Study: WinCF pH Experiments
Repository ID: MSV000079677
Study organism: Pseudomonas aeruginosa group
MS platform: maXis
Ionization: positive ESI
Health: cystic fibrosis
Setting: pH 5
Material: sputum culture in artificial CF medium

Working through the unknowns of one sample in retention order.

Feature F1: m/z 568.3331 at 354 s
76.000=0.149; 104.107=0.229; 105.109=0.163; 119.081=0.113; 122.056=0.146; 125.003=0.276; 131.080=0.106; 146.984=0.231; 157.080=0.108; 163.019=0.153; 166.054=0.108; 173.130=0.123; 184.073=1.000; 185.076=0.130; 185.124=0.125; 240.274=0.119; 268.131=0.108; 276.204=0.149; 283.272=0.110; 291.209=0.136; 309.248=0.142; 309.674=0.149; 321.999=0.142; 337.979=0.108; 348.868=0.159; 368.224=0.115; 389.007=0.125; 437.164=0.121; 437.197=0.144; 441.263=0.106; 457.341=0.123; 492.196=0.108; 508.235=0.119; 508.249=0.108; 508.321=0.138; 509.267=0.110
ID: Small ions: 119.081 C4H11N2O2+, 104.107 C5H14NO+. Formula: undetermined. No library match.

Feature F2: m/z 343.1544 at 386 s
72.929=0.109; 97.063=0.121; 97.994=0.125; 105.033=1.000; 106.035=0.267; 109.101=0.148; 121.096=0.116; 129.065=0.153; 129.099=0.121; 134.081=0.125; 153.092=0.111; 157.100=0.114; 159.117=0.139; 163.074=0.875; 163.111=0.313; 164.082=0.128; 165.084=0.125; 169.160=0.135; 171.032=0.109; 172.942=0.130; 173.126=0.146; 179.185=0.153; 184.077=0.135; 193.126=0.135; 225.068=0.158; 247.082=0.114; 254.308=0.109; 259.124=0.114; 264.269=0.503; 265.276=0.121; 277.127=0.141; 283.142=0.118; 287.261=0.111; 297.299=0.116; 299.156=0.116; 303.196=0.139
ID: [M+H]+ of C20H22O5; a weak lead is Di(propylene glycol) dibenzoate, CC(COCC(C)OC(=O)c1ccccc1)OC(=O)c1ccccc1 or something close to it. Some main peaks are unassigned, so the spectrum may be mixed.

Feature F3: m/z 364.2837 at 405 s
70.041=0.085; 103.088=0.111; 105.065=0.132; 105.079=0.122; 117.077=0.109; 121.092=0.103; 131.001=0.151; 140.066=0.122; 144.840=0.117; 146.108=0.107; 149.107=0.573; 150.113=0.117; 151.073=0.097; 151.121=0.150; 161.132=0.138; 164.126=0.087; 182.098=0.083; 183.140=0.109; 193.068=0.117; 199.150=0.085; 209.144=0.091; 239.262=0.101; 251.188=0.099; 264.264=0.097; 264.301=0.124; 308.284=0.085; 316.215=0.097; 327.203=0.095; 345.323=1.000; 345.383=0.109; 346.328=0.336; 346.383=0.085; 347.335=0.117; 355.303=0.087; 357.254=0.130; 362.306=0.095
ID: Small ions: 161.132 C12H17+, 149.107 C9H13N2+, 105.065 C3H9N2O2+. Formula: undetermined. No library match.

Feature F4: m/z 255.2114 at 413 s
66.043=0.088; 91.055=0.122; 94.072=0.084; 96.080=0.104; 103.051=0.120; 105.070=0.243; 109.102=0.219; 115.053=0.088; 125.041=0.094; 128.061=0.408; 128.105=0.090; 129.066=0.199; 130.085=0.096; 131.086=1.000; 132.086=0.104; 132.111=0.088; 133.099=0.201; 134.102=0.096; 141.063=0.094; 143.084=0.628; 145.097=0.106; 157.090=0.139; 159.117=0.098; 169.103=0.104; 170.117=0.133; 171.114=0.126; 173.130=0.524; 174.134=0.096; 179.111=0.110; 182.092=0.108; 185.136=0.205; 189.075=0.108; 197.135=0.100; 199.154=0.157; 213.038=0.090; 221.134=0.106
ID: Best ion formula, uncertain: C19H27+. Some main peaks are unassigned, so the spectrum may be mixed.

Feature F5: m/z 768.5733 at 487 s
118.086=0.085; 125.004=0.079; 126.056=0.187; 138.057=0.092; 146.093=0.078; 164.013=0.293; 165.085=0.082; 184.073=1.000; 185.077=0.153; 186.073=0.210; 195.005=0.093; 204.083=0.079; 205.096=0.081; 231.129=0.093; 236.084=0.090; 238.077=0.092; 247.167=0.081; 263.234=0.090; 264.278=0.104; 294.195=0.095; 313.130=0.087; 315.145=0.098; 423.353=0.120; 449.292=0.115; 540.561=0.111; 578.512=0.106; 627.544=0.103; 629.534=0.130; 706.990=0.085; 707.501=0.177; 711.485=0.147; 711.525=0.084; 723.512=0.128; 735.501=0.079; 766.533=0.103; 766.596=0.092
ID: Precursor loses C2H7N to 723.512. Small ions: 126.056 C6H8NO2+, 118.086 C5H12NO2+. Formula: undetermined. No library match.

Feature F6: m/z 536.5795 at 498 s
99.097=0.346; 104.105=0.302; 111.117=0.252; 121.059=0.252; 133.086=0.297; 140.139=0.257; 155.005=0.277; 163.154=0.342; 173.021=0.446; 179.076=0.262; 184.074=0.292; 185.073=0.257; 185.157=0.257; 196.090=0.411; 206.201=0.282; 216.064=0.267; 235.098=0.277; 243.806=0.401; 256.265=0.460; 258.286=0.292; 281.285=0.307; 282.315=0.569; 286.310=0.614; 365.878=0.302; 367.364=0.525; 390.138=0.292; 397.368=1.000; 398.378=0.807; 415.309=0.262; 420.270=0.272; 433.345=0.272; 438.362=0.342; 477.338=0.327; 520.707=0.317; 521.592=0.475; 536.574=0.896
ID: Small ions: 163.154 C6H19N4O+, 133.086 C6H13O3+, 111.117 C8H15+. Formula: undetermined. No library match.

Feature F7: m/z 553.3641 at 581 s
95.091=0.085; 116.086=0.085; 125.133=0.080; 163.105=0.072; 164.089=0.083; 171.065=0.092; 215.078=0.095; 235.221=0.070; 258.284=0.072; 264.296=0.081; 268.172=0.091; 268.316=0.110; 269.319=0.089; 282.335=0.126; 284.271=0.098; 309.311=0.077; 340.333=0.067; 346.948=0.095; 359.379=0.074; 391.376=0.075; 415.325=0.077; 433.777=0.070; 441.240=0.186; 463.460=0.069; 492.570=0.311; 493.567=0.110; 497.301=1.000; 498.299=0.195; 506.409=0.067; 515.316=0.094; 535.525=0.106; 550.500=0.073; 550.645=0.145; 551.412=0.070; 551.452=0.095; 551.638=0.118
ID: Precursor loses C4H8 to 497.301. Small ions: 125.133 C9H17+. Formula: undetermined. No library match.

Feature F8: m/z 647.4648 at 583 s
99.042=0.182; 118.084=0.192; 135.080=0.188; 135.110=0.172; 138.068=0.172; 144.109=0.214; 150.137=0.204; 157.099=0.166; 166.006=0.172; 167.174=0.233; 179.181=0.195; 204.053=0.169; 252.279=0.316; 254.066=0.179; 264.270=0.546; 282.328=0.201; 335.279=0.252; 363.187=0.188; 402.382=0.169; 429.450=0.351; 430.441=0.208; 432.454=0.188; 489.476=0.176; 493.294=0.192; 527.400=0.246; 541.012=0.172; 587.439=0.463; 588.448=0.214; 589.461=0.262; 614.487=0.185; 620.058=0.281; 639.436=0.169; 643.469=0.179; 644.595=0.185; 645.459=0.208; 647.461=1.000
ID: Best ion formula, uncertain: C35H68O8P+. Another ion of the same compound would help confirm this.

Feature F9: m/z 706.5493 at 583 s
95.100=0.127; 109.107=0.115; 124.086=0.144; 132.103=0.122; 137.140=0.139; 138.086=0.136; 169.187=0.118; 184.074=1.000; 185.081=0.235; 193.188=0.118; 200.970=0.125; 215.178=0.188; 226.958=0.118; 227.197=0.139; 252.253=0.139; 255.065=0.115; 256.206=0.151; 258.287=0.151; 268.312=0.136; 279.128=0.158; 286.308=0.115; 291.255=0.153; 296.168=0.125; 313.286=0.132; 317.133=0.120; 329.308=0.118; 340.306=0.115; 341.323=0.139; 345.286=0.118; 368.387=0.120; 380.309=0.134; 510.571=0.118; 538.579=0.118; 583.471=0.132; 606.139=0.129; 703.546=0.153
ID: Small ions: 132.103 C6H14NO2+. Ranked ion formulas (unconfirmed): C37H77N3O7P+, score 0.09. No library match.
